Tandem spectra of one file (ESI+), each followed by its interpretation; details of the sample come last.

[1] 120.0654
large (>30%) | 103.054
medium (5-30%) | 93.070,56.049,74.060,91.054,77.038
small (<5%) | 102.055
Composition C4H10NO3+; not identified further. The spectrum may be mixed. tR 8.0 min. Collision energy 50.

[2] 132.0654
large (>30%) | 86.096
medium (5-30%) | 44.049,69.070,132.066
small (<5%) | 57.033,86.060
Composition C5H10NO3+; not identified further. Some main peaks are unassigned, so the spectrum may be mixed. The spectrum may be mixed. tR 8.0 min. Collision energy 50.

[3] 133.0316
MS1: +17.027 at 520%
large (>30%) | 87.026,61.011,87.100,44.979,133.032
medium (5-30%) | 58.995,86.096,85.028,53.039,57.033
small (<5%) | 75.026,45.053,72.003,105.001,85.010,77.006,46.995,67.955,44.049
Neutral losses: CH2O2 to 87.026. Small ions: 85.028 C4H5O2+, 57.033 C3H5O+, 53.039 C4H5+. tR 8.0 min. Collision energy 50.

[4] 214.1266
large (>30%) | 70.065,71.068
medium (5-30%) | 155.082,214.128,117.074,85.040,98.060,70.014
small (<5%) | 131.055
Tentatively Pro-Pro, O=C(O)C1CCCN1C(=O)C1CCCN1 or a related isomer (C10H16N2O3, [M+H]+). The selected precursor is its M+1 isotope peak. Confidence 0.62. The spectrum may be mixed. tR 8.0 min. Collision energy 50.

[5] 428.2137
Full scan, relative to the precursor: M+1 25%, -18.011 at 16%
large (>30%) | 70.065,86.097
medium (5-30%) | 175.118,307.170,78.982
Small ions: 86.097 C5H12N+, 70.065 C4H8N+. Commonly read as 86.097 (leucine or isoleucine immonium), 70.065 (proline immonium), though other structures fit. tR 8.0 min. Collision energy 50.

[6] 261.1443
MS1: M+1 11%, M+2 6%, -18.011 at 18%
large (>30%) | 86.096 [C5H12N+]
medium (5-30%) | 148.060 [C5H10NO4+],84.044 [C4H6NO+],130.050 [C5H8NO3+]
small (<5%) | 102.055
Likely Leu-Glu, CC(C)CC(N)C(=O)NC(CCC(=O)O)C(=O)O or a close isomer (C11H20N2O5, [M+H]+). Confidence 0.88. tR 8.0 min. Collision energy 50.
Candidates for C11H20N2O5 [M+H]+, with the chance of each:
  Leu-Glu, CC(C)CC(N)C(=O)NC(CCC(=O)O)C(=O)O (88%)
  none of these (12%)

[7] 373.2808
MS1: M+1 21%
large (>30%) | 84.081 [C5H10N+],129.102 [C6H13N2O+]
medium (5-30%) | 86.096 [C5H12N+],197.165 [C11H21N2O+]
small (<5%) | 101.108,152.144,56.049
Tentatively Leu-Lys-Leu, CC(C)CC(N)C(=O)NC(CCCCN)C(=O)NC(CC(C)C)C(=O)O or a related isomer (C18H36N4O4, [M+H]+). Confidence 0.53. tR 8.0 min. Collision energy 50.

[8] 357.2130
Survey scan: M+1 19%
large (>30%) | 84.081 [C5H10N+],141.102 [C7H13N2O+],129.102 [C6H13N2O+],70.065 [C4H8N+]
medium (5-30%) | 211.108 [C10H15N2O3+],85.040 [C3H5N2O+],130.086 [C6H12NO2+],113.107 [C6H13N2+],147.113 [C6H15N2O2+],86.096 [C5H12N+],72.081 [C4H10N+],357.214 [C16H29N4O5+ precursor],84.045 [C4H6NO+],183.113 [C9H15N2O2+],96.081 [C6H10N+],69.070 [C5H9+],183.149 [C10H19N2O+],169.098 [C8H13N2O2+]
small (<5%) | 73.040 [C2H5N2O+],124.076
Ion C16H29N4O5+, likely [M+H]+ of C16H28N4O5; structure open. Confidence 0.73. tR 8.0 min. Collision energy 50.
Candidates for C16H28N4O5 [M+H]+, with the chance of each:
  PyroGlu-Val-Lys, CC(C)C(NC(=O)C1CCC(=O)N1)C(=O)NC(CCCCN)C(=O)O (26%)
  none of these (74%)

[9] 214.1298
large (>30%) | 70.065 [C4H8N+],71.068
medium (5-30%) | 155.082 [C7H11N2O2+],127.087 [C6H11N2O+],117.073,98.060 [C5H8NO+],214.126
Ion C8H16N5O2+, likely [M+H]+ of C8H15N5O2; structure open. Confidence 0.89. The spectrum may be mixed. tR 8.0 min. Collision energy 50.
Candidates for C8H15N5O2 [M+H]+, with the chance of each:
  2-[3-[(2S)-3,6-dioxopiperazin-2-yl]propyl]guanidine, NC(N)=NCCCC1NC(=O)CNC1=O (13%)
  none of these (87%)

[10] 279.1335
large (>30%) | 86.096 [C5H12N+],70.065 [C4H8N+],166.053 [C11H6N2+•],74.024 [C2H4NO2+]
medium (5-30%) | 56.049 [C3H6N+],130.050 [C5H8NO3+],120.081 [C8H10N+],84.044 [C4H6NO+],69.070 [C5H9+],75.026,149.027,102.055 [C4H8NO2+],215.139
Ion formula probably C14H19N2O4+. This ion alone may not settle the call. Confidence 0.67. tR 8.0 min. Collision energy 50.

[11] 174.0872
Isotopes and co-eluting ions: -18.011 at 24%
large (>30%) | 70.065 [C4H8N+],114.055 [C5H8NO2+]
medium (5-30%) | 71.049 [C4H7O+],60.056,69.033 [C4H5O+],43.054 [C3H7+],174.089 [C6H12N3O3+ precursor],72.081 [C4H10N+],88.075 [C4H10NO+],41.039 [C3H5+]
[M+H]+ of C6H11N3O3; best candidate, uncertain: 2-oxoarginine, N=C(N)NCCCC(=O)C(=O)O. Likely class: Carboxylic acids and derivatives. Confidence 0.69. tR 8.0 min. Collision energy 50.
Candidates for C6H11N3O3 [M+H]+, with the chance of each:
  2-oxoarginine, N=C(N)NCCCC(=O)C(=O)O (69%)
  none of these (31%)

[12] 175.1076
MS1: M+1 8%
large (>30%) | 72.081 [C4H10N+]
medium (5-30%) | 118.086 [C5H12NO2+],129.102 [C6H13N2O+],112.076 [C6H10NO+],55.054 [C4H7+]
small (<5%) | 84.081 [C5H10N+],70.065
Tentatively Gly-Val, CC(C)C(NC(=O)CN)C(=O)O or a related isomer (C7H14N2O3, [M+H]+). Confidence 0.57. tR 8.0 min. Collision energy 50.
Candidates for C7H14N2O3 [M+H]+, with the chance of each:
  Gly-Val, CC(C)C(NC(=O)CN)C(=O)O (57%)
  Glycylnorvaline, CCCC(NC(=O)CN)C(=O)O (4%)
  none of these (39%)

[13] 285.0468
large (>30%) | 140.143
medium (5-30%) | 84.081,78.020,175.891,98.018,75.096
Small ions: 84.081 C5H10N+. Commonly read as 84.081 (lysine or pipecolate immonium), though other structures fit. tR 8.1 min. Collision energy 50.

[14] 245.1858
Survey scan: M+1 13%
large (>30%) | 86.096 [C5H12N+]
medium (5-30%) | 70.065 [C4H8N+],69.070 [C5H9+],58.065 [C3H8N+]
small (<5%) | 98.060 [C5H8NO+],98.097,84.044
Tentatively H-Leu-Ile-OH, CCC(C)C(NC(=O)C(N)CC(C)C)C(=O)O or a related isomer (C12H24N2O3, [M+H]+). Confidence 0.57. tR 8.1 min. Collision energy 50.

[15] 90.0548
large (>30%) | 44.049 [C2H6N+]
medium (5-30%) | 90.055 [C3H8NO2+ precursor]
small (<5%) | 72.081,66.914
Ion C3H8NO2+, likely [M+H]+ of C3H7NO2; structure open. Confidence 0.83. tR 8.1 min. Collision energy 50.
Candidates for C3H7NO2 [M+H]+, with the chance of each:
  Alanine, CC(N)C(=O)O (34%)
  none of these (66%)

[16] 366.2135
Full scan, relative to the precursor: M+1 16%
large (>30%) | 110.071 [C5H8N3+],70.065 [C4H8N+]
medium (5-30%) | 235.119 [C11H15N4O2+],269.162,166.060 [C7H8N3O2+],156.077 [C6H10N3O2+],223.155 [C11H19N4O+],251.151 [C12H19N4O2+],173.129 [C8H17N2O2+],83.060 [C4H7N2+],207.124 [C10H15N4O+],93.045 [C5H5N2+],72.081 [C4H10N+],178.135 [C10H16N3+],162.102 [C9H12N3+]
small (<5%) | 116.070,95.060,138.067
Tentatively CCC(C)C(NC(=O)C(Cc1cnc[nH]1)NC(=O)C1CCCN1)C(=O)O or a related isomer (C17H27N5O4, [M+H]+). Confidence 0.51. tR 8.1 min. Collision energy 50.
Candidates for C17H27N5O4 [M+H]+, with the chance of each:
  CC(C)CC(NC(=O)C(Cc1cnc[nH]1)NC(=O)C1CCCN1)C(=O)O (29%)
  CCC(C)C(NC(=O)C(Cc1cnc[nH]1)NC(=O)C1CCCN1)C(=O)O (14%)
  none of these (57%)

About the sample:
Sample origin: Escherichia coli
MS platform: Thermo Orbitrap Exploris 240
Run details: time: 2 h; material: culture supernatant; strain: clinical isolate; dose: 4x MIC
Data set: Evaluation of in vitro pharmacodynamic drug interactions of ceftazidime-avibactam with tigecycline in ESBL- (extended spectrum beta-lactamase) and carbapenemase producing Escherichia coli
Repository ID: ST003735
